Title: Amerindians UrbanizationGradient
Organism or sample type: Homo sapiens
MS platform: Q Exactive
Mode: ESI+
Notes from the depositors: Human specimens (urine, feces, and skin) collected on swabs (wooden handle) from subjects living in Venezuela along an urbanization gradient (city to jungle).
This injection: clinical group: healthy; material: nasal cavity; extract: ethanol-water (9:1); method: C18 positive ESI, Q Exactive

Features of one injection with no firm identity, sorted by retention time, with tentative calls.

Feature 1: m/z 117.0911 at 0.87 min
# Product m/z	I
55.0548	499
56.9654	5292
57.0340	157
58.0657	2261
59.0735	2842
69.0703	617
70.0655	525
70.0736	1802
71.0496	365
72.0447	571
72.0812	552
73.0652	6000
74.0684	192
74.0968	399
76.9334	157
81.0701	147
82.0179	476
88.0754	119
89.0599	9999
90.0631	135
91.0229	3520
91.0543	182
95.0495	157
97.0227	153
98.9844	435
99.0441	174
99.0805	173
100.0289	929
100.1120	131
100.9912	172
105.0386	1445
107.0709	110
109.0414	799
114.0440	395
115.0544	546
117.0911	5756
Likely formula C6H12O2 ([M+H]+, ion C6H13O2+).

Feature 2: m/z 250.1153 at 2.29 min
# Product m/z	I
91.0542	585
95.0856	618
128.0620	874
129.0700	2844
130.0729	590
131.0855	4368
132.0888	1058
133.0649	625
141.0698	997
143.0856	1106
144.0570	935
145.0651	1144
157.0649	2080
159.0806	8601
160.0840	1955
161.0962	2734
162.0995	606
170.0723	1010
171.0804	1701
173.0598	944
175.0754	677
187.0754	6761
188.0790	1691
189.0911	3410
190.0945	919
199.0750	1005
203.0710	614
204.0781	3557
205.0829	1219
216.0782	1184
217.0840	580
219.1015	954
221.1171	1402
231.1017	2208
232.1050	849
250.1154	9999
Best ion formula, uncertain: C14H17O4+. What was isolated is the M+1 isotope of that ion. Confidence 0.75.

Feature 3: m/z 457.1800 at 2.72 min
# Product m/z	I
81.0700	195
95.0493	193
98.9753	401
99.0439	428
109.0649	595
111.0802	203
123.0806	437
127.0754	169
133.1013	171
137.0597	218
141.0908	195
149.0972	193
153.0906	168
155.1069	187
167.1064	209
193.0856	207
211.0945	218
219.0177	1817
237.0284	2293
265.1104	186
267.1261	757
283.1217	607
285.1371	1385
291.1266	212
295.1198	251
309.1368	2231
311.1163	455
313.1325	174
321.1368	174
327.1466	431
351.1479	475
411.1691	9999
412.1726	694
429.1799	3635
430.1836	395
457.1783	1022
Unassigned.

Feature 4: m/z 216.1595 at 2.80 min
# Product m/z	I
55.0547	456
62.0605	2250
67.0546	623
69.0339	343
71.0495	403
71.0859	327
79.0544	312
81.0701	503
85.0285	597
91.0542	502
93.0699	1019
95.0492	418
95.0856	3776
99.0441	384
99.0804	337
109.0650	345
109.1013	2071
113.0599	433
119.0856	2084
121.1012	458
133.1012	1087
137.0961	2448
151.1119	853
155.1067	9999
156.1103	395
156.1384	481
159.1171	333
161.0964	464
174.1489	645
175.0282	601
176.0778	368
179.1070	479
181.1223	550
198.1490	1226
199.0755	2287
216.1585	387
Best ion formula, uncertain: C11H22NO3+. Confidence 0.81.
Peak assignments: 55.0547: C4H7+ | 62.0605: C2H8NO+ | 67.0546: C5H7+ | 71.0495: C4H7O+ | 81.0701: C6H9+ | 85.0285: C4H5O2+ | 91.0542: C7H7+ | 93.0699: C7H9+ | 95.0492: C6H7O+ | 95.0856: C7H11+ | 109.1013: C8H13+ | 113.0599: C6H9O2+ | 119.0856: C9H11+ (loss of C2H11NO3) | 137.0961: C9H13O+ (loss of C2H9NO2) | 151.1119: C10H15O+ (loss of CH7NO2) | 155.1067: C9H15O2+ (loss of C2H7NO) | 156.1384: C9H18NO+ (loss of C2H4O2) | 174.1489: C9H20NO2+ (loss of C2H2O) | 181.1223: C11H17O2+ (loss of H2O + NH3) | 198.1490: C11H20NO2+ (loss of H2O) | 216.1585: C11H22NO3+ precursor

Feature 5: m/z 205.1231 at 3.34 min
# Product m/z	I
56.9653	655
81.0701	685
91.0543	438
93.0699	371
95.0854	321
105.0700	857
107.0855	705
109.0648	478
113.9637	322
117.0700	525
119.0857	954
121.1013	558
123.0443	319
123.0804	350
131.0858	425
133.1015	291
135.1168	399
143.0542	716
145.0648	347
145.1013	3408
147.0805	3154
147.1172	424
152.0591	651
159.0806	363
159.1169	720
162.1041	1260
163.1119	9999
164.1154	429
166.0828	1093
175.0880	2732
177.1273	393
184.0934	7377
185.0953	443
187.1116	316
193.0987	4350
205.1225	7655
Best ion formula, uncertain: C13H17O2+. Confidence 0.63.
Peak assignments: 81.0701: C6H9+ | 91.0543: C7H7+ | 105.0700: C8H9+ | 107.0855: C8H11+ (loss of C5H6O2) | 109.0648: C7H9O+ (loss of C6H8O) | 117.0700: C9H9+ (loss of C4H8O2) | 119.0857: C9H11+ (loss of C4H6O2) | 131.0858: C10H11+ (loss of C3H6O2) | 145.1013: C11H13+ (loss of C2H4O2) | 147.0805: C10H11O+ (loss of C3H6O) | 147.1172: C11H15+ (loss of C2H2O2) | 159.1169: C12H15+ (loss of CH2O2) | 162.1041: C11H14O+• | 163.1119: C11H15O+ (loss of C2H2O) | 205.1225: C13H17O2+ precursor

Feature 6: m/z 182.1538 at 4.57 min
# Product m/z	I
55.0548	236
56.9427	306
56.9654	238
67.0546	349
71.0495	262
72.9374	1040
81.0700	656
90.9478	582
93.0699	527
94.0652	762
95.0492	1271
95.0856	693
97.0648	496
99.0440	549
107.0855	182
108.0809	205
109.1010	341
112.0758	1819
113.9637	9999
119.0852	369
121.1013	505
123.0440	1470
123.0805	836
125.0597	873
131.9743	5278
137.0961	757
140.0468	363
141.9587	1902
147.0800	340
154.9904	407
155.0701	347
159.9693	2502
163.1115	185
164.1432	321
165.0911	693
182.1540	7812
The ion is C11H20NO+. A better scan would help confirm this. Some main peaks are unassigned, so the spectrum may be mixed.

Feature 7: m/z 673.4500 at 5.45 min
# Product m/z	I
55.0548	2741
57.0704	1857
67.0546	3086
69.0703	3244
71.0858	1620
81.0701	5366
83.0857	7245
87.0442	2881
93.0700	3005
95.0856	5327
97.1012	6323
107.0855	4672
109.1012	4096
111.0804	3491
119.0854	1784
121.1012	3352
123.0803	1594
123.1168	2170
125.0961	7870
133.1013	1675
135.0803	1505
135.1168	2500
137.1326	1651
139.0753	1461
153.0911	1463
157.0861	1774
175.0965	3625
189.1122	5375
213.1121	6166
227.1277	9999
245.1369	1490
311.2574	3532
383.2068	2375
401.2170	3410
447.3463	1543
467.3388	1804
By mass alone: 137.1326 C10H17+, 135.1168 C10H15+, 123.1168 C9H15+, 119.0854 C9H11+, 109.1012 C8H13+, 107.0855 C8H11+, 97.1012 C7H13+, 95.0856 C7H11+, 93.0700 C7H9+, 87.0442 C4H7O2+, 83.0857 C6H11+, 81.0701 C6H9+, 71.0858 C5H11+, 69.0703 C5H9+, 67.0546 C5H7+, 57.0704 C4H9+, 55.0548 C4H7+. Candidate ion formulas, none certain: C36H65O11+ (100% of fragment height).

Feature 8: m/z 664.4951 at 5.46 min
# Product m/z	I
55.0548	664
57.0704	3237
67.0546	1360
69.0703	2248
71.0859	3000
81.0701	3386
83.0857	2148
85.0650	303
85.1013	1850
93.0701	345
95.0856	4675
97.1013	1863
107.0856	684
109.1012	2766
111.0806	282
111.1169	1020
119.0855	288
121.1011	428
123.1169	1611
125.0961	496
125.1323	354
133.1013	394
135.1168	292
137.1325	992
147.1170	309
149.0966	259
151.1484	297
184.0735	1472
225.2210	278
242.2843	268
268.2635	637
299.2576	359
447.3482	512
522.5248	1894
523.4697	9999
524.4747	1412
By mass alone: 137.1325 C10H17+, 123.1169 C9H15+, 111.1169 C8H15+, 109.1012 C8H13+, 107.0856 C8H11+, 97.1013 C7H13+, 95.0856 C7H11+, 85.1013 C6H13+, 83.0857 C6H11+, 81.0701 C6H9+, 71.0859 C5H11+, 69.0703 C5H9+, 67.0546 C5H7+, 57.0704 C4H9+, 55.0548 C4H7+. Candidate ion formulas, none certain: C42H66NO5+ (91% of fragment height); C35H71NO8P+ (100% of fragment height); C35H70NO10+ (96% of fragment height). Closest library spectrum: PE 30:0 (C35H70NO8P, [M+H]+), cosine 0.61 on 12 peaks; too weak to name it.
